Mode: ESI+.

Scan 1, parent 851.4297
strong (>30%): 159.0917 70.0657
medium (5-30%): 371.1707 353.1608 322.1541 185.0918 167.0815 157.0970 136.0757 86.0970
By mass alone: 167.0815 C8H11N2O2+, 159.0917 C10H11N2+, 136.0757 C8H10NO+, 86.0970 C5H12N+, 70.0657 C4H8N+. No confident formula. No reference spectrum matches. Retention time: 6.0 min.

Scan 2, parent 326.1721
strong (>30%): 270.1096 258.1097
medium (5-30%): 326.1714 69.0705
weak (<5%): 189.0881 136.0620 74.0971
Neutral losses: C4H8 to 270.1096, C5H8 to 258.1097. By mass alone: 69.0705 C5H9+. Formula candidates: C16H28N3S2+ (score 0.21, explains 65%). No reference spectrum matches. Retention time: 6.0 min.

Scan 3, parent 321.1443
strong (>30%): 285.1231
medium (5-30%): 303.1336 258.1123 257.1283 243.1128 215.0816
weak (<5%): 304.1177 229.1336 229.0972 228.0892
Ion C16H21N2O5+, likely [M+H]+ of C16H20N2O5; structure open. Retention time: 6.0 min.
Peak formulas, by exact mass: m/z 285.1231 C16H17N2O3+ loss of 2 H2O; m/z 258.1123 C15H16NO3+ loss of CH5NO2; m/z 257.1283 C15H17N2O2+ loss of CH2O2 + H2O; m/z 243.1128 C14H15N2O2+ loss of C2H6O3; m/z 215.0816 C12H11N2O2+

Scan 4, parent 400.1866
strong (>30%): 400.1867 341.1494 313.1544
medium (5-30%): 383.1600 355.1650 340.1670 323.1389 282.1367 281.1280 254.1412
The ion is C21H26N3O5+. Retention time: 6.0 min.

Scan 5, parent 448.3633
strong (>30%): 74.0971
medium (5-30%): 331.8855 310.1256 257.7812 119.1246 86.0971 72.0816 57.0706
By mass alone: 86.0971 C5H12N+, 74.0971 C4H12N+. Formula candidates: C24H50NO6+ (score 0.60, explains 43%). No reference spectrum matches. Retention time: 6.1 min.

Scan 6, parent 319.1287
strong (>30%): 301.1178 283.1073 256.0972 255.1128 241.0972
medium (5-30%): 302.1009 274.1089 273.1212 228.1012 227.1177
The ion is C16H19N2O5+. Retention time: 6.1 min.
Peak formulas, by exact mass: m/z 274.1089 C15H16NO4+ loss of CH3NO; m/z 256.0972 C15H14NO3+ loss of CH5NO2; m/z 255.1128 C15H15N2O2+ loss of CH2O2 + H2O; m/z 241.0972 C14H13N2O2+ loss of C2H6O3; m/z 227.1177 C14H15N2O+ loss of C2H4O4
Chance of each structure for C16H18N2O5 [M+H]+: C=CC1=C(C)C(=O)NC1(O)C=C1NC(=O)C(CCC(=O)O)=C1C (0.08); C=CC1=C(C)C(O)(C=C2NC(=O)C(CCC(=O)O)=C2C)NC1=O (0.06); not listed (0.86)

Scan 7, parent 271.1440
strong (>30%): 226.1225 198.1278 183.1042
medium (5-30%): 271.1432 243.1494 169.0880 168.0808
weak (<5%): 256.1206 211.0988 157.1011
Ion C16H19N2O2+, likely [M+H]+ of C16H18N2O2; structure open. Retention time: 6.2 min.
Peak formulas, by exact mass: m/z 271.1432 precursor; m/z 243.1494 C15H19N2O+ loss of CO; m/z 226.1225 C15H16NO+ loss of CH3NO; m/z 198.1278 C14H16N+ loss of C2H3NO2; m/z 183.1042 C13H13N+•; m/z 168.0808 C12H10N+
Chance of each structure for C16H18N2O2 [M+H]+: CC1=CC(C)(C)N2C(=O)C(NC=O)c3cc(C)cc1c32 (0.07); CC(=CCc1ccc2c(c1)NC(=O)C2=C(C)C)C(N)=O (0.07); CC1=CC(C)(C)N2C(=O)C(NC=O)c3c(C)ccc1c32 (0.07); not listed (0.79)

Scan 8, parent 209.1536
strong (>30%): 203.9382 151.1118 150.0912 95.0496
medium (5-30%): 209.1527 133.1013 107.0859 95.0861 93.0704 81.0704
Ion C13H21O2+, likely [M+H]+ of C13H20O2; structure open. Retention time: 6.2 min.
Peak formulas, by exact mass: m/z 209.1527 precursor; m/z 151.1118 C10H15O+ loss of C3H6O; m/z 133.1013 C10H13+ loss of C3H8O2; m/z 107.0859 C8H11+; m/z 95.0861 C7H11+; m/z 95.0496 C6H7O+; m/z 93.0704 C7H9+; m/z 81.0704 C6H9+

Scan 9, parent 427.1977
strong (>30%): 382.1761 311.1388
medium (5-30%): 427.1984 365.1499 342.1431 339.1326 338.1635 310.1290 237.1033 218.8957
Best ion formula, uncertain: C22H27N4O5+. Retention time: 6.2 min.
Peak formulas, by exact mass: m/z 427.1984 precursor; m/z 382.1761 C21H24N3O4+ loss of CH3NO; m/z 365.1499 C21H21N2O4+ loss of CH6N2O; m/z 310.1290 C13H18N4O5+•; m/z 237.1033 C15H13N2O+
Chance of each structure for C22H26N4O5 [M+H]+: Cyanocycline A, COC1=C(C)C(=O)C2=C(C1=O)C(CO)N1C(C#N)C3CC4C(C1C2N1CCOC41)N3C (0.44); not listed (0.56)

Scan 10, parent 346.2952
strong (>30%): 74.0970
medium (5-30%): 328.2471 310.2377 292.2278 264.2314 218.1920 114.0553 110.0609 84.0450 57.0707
Best ion formula, uncertain: C19H40NO4+. Retention time: 6.3 min.
Peak formulas, by exact mass: m/z 114.0553 C5H8NO2+; m/z 110.0609 C6H8NO+; m/z 84.0450 C4H6NO+; m/z 74.0970 C4H12N+; m/z 57.0707 C4H9+

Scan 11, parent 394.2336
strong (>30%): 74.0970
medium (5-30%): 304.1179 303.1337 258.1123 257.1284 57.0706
By mass alone: 74.0970 C4H12N+. Formula candidates: C20H32N3O5+ (score 0.08, explains 34%). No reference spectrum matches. Retention time: 6.3 min.

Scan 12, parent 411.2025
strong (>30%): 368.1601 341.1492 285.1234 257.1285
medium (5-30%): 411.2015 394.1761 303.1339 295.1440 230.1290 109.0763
Ion C22H27N4O4+, likely [M+H]+ of C22H26N4O4; structure open. Retention time: 6.3 min.
Peak formulas, by exact mass: m/z 411.2015 precursor; m/z 394.1761 C22H24N3O4+ loss of NH3; m/z 303.1339 C16H19N2O4+; m/z 295.1440 C18H19N2O2+; m/z 285.1234 C16H17N2O3+; m/z 257.1285 C15H17N2O2+; m/z 230.1290 C13H16N3O+; m/z 109.0763 C6H9N2+

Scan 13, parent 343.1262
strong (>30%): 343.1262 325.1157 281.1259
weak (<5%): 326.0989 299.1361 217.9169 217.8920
The ion is C16H20N2NaO5+. This ion alone may not settle the call. Retention time: 6.3 min.

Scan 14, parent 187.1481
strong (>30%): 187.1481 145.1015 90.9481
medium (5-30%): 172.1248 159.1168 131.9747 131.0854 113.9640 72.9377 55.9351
Best ion formula, uncertain: C14H19+. The call may need more than this one scan. Retention time: 6.3 min.

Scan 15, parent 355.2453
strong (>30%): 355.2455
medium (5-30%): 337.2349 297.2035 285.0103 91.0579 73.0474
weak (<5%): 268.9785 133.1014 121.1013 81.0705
Reads as siloxane background ion. Retention time: 6.4 min.

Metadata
Source: Phormidium molle SAG 26.99
MS platform: Q Exactive HF
Extract: solid-phase extraction of supernatant
Material: culture supernatant (SPE)
Method: C18 reverse phase, positive ESI, Q Exactive HF
Title: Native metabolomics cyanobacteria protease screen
